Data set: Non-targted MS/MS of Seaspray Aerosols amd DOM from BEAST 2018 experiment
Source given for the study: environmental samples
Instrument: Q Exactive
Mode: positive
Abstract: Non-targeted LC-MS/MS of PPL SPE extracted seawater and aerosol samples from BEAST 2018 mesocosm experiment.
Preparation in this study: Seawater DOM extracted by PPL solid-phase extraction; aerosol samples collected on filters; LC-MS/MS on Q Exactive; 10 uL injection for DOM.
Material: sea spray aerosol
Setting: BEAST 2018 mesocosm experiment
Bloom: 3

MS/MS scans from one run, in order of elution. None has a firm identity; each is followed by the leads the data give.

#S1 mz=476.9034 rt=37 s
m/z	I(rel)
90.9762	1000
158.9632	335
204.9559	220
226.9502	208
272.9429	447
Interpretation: Likely inorganic or metal-containing ion. (p = 0.80)

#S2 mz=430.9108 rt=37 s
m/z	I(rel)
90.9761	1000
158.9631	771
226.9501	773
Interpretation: Probably not a sample metabolite as such: salt cluster ion, C6H6O12Na7+. (p = 0.84)

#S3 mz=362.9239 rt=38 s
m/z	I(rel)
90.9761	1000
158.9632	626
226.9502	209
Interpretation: Likely inorganic or metal-containing ion. (p = 0.80)

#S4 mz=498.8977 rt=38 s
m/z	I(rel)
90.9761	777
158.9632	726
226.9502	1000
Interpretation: Probably not a sample metabolite as such: salt cluster ion, C7H3O10F6Na6+. (p = 0.96)

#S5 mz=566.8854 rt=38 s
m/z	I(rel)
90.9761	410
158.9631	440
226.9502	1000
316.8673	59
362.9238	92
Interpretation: Likely inorganic or metal-containing ion. (p = 0.80)

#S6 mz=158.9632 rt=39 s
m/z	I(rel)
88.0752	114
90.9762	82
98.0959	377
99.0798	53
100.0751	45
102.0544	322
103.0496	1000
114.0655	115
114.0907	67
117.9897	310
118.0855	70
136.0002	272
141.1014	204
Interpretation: Likely inorganic or metal-containing ion. A better scan would help confirm this. (p = 0.74)

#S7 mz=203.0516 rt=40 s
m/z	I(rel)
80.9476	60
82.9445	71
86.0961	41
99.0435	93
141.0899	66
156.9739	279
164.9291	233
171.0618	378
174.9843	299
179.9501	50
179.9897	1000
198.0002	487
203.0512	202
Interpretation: Tentative composition C6H12NaO6+. A better scan would help confirm this. Much of the strong signal is not assigned to this ion.

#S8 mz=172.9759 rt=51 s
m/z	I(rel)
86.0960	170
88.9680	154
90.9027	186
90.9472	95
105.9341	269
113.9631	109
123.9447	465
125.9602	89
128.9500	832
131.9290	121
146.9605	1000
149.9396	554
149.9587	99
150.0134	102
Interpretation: Likely inorganic or metal-containing ion. (p = 0.80)

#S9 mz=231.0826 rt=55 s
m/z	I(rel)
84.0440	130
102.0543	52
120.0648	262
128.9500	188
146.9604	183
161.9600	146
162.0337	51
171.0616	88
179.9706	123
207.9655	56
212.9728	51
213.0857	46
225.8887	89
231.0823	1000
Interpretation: Likely inorganic or metal-containing ion. A better scan would help confirm this. (p = 0.78)

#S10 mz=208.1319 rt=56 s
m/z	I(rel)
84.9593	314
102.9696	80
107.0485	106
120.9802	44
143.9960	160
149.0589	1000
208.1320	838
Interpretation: Losses from the precursor: C3H9N to 149.0589. Tentative composition C12H18NO2+. This spectrum alone may not be enough to confirm it. (p = 0.84)

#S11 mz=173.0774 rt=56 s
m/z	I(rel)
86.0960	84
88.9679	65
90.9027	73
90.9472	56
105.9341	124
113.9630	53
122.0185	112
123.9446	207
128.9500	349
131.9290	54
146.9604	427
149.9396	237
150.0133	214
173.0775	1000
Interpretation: Unknown.

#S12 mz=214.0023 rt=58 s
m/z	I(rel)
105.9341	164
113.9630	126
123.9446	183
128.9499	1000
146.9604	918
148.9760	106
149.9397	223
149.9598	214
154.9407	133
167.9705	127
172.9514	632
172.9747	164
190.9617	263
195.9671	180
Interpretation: Likely inorganic or metal-containing ion. (p = 0.80)

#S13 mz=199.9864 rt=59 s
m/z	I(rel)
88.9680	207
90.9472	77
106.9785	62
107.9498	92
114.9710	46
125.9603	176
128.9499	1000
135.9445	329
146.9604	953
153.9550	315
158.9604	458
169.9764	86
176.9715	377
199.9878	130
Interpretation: Likely inorganic or metal-containing ion. (p = 0.80)

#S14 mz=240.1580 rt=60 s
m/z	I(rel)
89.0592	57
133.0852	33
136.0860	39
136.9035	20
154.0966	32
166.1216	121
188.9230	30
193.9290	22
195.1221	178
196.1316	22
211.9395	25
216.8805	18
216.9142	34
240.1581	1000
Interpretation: Tentative composition C13H22NO3+. This spectrum alone may not be enough to confirm it.

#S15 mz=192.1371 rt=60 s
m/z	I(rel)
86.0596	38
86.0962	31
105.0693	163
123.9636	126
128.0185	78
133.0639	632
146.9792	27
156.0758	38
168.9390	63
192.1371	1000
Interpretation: Losses from the precursor: C3H9N to 133.0639. Tentative composition C12H18NO+. This spectrum alone may not be enough to confirm it. (p = 0.75)

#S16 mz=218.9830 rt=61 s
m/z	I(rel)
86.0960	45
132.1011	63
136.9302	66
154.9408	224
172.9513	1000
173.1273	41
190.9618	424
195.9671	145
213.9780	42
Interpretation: Likely inorganic or metal-containing ion. (p = 0.80)

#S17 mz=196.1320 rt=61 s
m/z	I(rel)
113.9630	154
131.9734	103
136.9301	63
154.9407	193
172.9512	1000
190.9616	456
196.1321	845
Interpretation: The ion is C11H18NO2+. A better scan would help confirm this. Much of the strong signal is not assigned to this ion.

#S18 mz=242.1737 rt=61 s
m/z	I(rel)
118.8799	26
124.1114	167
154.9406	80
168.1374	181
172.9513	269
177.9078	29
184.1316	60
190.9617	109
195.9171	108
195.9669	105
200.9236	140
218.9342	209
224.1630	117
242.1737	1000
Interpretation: Losses from the precursor: H2O to 224.1630. Tentative composition C13H24NO3+. Another ion of the same compound would help confirm this.

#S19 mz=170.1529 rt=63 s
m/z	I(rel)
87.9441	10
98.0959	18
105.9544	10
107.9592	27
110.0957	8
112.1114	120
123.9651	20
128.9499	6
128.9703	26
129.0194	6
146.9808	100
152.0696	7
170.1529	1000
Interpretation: Tentative composition C10H20NO+.

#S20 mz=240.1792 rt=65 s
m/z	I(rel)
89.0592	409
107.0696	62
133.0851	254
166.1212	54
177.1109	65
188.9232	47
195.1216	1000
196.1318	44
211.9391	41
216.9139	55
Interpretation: Losses from the precursor: C2H7N to 195.1216. Likely 3,6,9,12-Tetraoxatetradecan-1-ol, CCOCCOCCOCCOCCO (C10H22O5, [M+NH4]+). Class: Organooxygen compounds. (p = 0.71).
Candidates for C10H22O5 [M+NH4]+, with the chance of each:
- 3,6,9,12-Tetraoxatetradecan-1-ol, CCOCCOCCOCCOCCO, p=0.71
- not listed, p=0.29

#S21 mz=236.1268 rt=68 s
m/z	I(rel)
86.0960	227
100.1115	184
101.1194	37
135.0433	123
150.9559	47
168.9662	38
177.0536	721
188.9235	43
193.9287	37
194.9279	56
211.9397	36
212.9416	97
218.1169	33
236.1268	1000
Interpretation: Losses from the precursor: C3H9N to 177.0536. Tentative composition C13H18NO3+. (p = 0.64)

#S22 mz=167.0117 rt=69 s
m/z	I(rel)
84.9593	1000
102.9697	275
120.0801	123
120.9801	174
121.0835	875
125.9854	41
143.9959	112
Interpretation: Likely inorganic or metal-containing ion. A better scan would help confirm this. (p = 0.78)

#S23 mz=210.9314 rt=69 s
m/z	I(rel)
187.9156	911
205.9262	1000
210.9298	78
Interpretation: Likely inorganic or metal-containing ion. (p = 0.80)

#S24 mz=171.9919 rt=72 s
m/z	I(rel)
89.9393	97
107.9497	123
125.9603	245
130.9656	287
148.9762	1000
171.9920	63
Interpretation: Likely inorganic or metal-containing ion. (p = 0.80)

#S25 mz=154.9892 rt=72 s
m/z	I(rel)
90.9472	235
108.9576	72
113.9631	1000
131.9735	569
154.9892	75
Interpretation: Probably not a sample metabolite as such: iron adduct ion, FeC4H7N2O+. (p = 0.92)

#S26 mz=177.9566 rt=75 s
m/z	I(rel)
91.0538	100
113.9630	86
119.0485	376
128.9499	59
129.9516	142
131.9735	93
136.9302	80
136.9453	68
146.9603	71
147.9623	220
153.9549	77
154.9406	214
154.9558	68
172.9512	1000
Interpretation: Likely inorganic or metal-containing ion. (p = 0.80)

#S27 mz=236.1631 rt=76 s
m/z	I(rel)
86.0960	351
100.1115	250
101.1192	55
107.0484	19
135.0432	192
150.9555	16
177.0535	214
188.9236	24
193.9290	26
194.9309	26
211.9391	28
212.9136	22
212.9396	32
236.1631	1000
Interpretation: Tentatively (4-carboxyphenyl)methyl-triethylazanium, CC[N+](CC)(CC)Cc1ccc(C(=O)O)cc1 (C14H22NO2, [M]+). A better scan would help confirm this. (p = 0.51).
Candidates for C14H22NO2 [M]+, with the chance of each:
- (4-carboxyphenyl)methyl-triethylazanium, CC[N+](CC)(CC)Cc1ccc(C(=O)O)cc1, p=0.51
- not listed, p=0.49

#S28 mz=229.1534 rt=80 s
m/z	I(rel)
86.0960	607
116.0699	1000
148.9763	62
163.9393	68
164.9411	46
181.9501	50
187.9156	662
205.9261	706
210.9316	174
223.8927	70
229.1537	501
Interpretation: Tentative composition C11H21N2O3+. This spectrum alone may not be enough to confirm it. (p = 0.67).
Candidates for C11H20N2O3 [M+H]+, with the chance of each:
- Leucylproline, CC(C)CC(N)C(=O)N1CCCC1C(=O)O, p=0.23
- H-Ile-Pro-OH, CCC(C)C(N)C(=O)N1CCCC1C(=O)O, p=0.09
- not listed, p=0.68

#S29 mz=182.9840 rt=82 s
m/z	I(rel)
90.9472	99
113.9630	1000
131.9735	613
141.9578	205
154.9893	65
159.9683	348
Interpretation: Likely inorganic or metal-containing ion. (p = 0.80)
